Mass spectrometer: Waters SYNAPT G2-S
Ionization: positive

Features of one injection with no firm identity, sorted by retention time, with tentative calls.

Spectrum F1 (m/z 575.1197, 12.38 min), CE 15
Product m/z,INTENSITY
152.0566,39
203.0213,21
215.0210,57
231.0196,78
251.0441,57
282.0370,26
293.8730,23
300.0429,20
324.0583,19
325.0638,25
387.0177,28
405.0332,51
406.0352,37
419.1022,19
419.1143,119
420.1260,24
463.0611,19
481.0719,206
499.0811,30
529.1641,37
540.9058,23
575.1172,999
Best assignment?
Ranked ion formulas (unconfirmed): C18H27N2O19+ (score 0.13, explains 88%).

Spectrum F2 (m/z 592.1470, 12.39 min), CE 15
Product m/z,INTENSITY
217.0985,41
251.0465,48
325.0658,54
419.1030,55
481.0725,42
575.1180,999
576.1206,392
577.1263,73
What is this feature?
Losses from the precursor: NH3 to 575.1180. Ranked ion formulas (unconfirmed): C23H30NO17+ (score 0.50, explains 87%); C30H26NO12+ (score 0.28, explains 87%); C27H30NO12S+ (score 0.11, explains 87%). The first would be C23H26O17 as [M+NH4]+. Under C23H30NO17+: main product ions: 575.1180 C23H27O17+, 419.1030 C13H23O15+, 325.0658 C18H13O6+, 217.0985 C17H13+.

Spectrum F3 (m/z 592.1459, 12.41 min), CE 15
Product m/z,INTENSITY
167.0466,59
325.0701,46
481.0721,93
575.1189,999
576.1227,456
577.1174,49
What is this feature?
Losses from the precursor: NH3 to 575.1189. Ranked ion formulas (unconfirmed): C30H26NO12+ (score 0.21, explains 84%); C18H30N3O19+ (score 0.16, explains 84%); C27H30NO12S+ (score 0.16, explains 84%).

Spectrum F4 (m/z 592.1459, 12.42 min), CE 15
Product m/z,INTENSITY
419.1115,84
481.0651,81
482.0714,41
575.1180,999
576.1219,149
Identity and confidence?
Losses from the precursor: NH3 to 575.1180. Ranked ion formulas (unconfirmed): C18H30N3O19+ (score 0.24, explains 86%); C30H26NO12+ (score 0.20, explains 86%).

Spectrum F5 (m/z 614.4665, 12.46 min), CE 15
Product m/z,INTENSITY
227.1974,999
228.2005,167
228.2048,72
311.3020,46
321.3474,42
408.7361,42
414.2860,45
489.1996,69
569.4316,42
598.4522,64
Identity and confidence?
Ranked ion formulas (unconfirmed): C40H60N3O2+ (score 0.35, explains 63%).

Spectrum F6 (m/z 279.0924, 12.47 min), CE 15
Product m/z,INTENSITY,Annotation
171.0319,62,
201.0433,999,C12H10OP+
202.0450,167,
219.0544,47,
238.9132,44,
279.0918,593,precursor
What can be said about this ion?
Tentatively Triphenylphosphine oxide, O=P(c1ccccc1)(c1ccccc1)c1ccccc1 (C18H15OP, [M+H]+). This scan alone may not settle the call.
Structure candidates for C18H15OP [M+H]+, most likely first: Triphenylphosphine oxide, O=P(c1ccccc1)(c1ccccc1)c1ccccc1 (0.58); none of these (0.42)

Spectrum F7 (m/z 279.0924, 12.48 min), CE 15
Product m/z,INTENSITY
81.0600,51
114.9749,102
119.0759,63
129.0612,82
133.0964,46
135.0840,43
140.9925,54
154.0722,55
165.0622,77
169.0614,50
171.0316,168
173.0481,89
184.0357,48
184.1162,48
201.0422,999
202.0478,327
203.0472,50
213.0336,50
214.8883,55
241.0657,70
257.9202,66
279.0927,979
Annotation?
Ion formula C18H16OP+; adduct and structure open. Much of the strong signal is not assigned to this ion.

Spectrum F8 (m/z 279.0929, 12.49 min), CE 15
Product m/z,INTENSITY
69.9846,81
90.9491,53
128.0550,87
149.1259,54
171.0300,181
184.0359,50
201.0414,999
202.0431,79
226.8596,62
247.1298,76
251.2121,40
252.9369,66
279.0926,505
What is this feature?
Ion formula C18H16OP+; adduct and structure open. Much of the strong signal is not assigned to this ion.
